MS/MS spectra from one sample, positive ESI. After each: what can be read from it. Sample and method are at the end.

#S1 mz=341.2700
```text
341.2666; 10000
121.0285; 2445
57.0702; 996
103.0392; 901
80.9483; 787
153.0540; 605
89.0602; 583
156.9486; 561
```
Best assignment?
Fragments with one fitting formula: 103.0392 C4H7O3+, 89.0602 C4H9O2+, 57.0702 C4H9+. Formula: undetermined. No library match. Eluted at 10.6 min.

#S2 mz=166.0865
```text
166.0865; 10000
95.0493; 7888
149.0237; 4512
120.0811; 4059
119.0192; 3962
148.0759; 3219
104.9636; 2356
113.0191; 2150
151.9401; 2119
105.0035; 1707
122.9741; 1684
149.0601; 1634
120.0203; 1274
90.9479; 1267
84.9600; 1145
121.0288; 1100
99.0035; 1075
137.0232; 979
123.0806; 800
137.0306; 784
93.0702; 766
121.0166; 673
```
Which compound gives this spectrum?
C9H12NO2+; most likely C9H11NO2 as [M+H]+. No structure assigned. Eluted at 10.6 min.

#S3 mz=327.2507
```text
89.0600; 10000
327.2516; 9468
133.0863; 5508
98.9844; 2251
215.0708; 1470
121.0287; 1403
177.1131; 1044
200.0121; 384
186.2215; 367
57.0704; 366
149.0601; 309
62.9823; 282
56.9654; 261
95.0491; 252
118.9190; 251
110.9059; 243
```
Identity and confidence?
Ion formula probably C17H36NaO4+. Eluted at 10.6 min.

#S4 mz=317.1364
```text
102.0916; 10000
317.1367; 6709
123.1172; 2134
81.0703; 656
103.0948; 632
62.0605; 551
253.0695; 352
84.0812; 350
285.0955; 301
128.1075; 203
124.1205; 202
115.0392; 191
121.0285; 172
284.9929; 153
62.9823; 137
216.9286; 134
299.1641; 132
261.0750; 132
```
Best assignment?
Fragments with one fitting formula: 123.1172 C9H15+, 81.0703 C6H9+, 62.0605 C2H8NO+. Formula: undetermined. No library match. Eluted at 10.7 min.

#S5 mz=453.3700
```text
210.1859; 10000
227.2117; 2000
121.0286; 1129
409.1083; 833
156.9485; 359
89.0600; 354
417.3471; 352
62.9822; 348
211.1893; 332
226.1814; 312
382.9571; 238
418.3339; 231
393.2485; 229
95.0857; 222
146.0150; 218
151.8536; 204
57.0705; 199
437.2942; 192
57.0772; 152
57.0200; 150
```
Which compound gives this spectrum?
Formula candidates: C26H49N2O4+ (score 0.25, explains 66%). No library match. Eluted at 10.7 min.

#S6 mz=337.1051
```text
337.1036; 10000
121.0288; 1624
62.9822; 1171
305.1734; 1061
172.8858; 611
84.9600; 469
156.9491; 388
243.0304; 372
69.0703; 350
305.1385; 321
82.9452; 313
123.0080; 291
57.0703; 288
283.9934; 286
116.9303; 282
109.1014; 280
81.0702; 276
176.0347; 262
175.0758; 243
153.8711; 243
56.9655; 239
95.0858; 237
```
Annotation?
Ion formula probably C18H18NaO5+. The call may need more than this one scan. Eluted at 10.7 min.

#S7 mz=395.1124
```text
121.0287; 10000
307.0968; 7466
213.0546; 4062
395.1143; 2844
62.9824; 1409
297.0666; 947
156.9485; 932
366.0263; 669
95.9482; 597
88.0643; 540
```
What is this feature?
Formula candidates: C14H23N2O9S+ (score 0.10, explains 72%). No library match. Eluted at 10.7 min.

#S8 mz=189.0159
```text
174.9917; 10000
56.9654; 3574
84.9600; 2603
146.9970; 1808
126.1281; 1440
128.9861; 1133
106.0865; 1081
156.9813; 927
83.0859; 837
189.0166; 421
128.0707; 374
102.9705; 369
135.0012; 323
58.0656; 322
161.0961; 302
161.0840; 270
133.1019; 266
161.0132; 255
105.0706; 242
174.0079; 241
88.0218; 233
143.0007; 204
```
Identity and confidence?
Formula: undetermined. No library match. Eluted at 10.8 min.

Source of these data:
Instrument: Q Exactive
Run type: blank
Method: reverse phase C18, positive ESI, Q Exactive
Study: ABX 3D Mouse Plates 1-16
Repository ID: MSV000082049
